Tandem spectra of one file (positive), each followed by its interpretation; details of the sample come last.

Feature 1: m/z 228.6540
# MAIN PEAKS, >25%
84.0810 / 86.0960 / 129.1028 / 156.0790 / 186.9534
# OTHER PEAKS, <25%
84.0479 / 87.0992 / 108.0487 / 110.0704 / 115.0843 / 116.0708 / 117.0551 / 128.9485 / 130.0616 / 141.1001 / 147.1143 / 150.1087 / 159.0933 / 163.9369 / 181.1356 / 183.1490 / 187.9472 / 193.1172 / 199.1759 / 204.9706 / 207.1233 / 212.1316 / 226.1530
Unassigned. It comes off at 1.7 min.

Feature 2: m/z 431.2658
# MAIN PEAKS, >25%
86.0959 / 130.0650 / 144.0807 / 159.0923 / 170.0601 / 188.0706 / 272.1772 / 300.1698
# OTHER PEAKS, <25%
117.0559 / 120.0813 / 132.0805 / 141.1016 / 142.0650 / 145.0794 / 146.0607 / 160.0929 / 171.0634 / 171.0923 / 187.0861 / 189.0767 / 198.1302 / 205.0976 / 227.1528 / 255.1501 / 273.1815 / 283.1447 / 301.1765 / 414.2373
Tentatively CCC(C)C(NC(=O)C(N)Cc1c[nH]c2ccccc12)C(=O)NC(CC(C)C)C(=O)O or a related isomer (C23H34N4O4, [M+H]+). Confidence 0.52. It comes off at 2.9 min.
Structure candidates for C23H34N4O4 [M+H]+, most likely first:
- CCC(C)C(NC(=O)C(N)Cc1c[nH]c2ccccc12)C(=O)NC(CC(C)C)C(=O)O: 12%
- CCC(C)C(NC(=O)C(CC(C)C)NC(=O)C(N)Cc1c[nH]c2ccccc12)C(=O)O: 11%
- CCC(C)C(NC(=O)C(NC(=O)C(N)Cc1c[nH]c2ccccc12)C(C)CC)C(=O)O: 9%
- CC(C)CC(NC(=O)C(CC(C)C)NC(=O)C(N)Cc1c[nH]c2ccccc12)C(=O)O: 9%
- other: 59%

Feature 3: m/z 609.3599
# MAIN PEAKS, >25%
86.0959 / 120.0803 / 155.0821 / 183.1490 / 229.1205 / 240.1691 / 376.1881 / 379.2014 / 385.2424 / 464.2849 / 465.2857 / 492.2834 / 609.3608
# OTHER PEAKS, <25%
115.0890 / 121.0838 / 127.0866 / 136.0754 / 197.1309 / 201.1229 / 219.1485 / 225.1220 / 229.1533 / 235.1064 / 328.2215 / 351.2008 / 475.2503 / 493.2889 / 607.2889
Fragments with one fitting formula: 120.0803 C8H10N+, 86.0959 C5H12N+. Often a marker: 120.0803 (phenylalanine immonium), 86.0959 (leucine or isoleucine immonium); isomers are possible. It comes off at 2.9 min.

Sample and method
Source: Eggerthella lenta
Acquired on: maXis
Preparation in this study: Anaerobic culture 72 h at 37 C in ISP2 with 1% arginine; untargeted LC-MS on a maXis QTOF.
Time: 72 h
Setting: anaerobic, 37 C
Method: maXis
Medium: ISP2 with 1% arginine
Strain: 1356FAA
Study: UCSF E lenta cultures of 30 isolates
Accession: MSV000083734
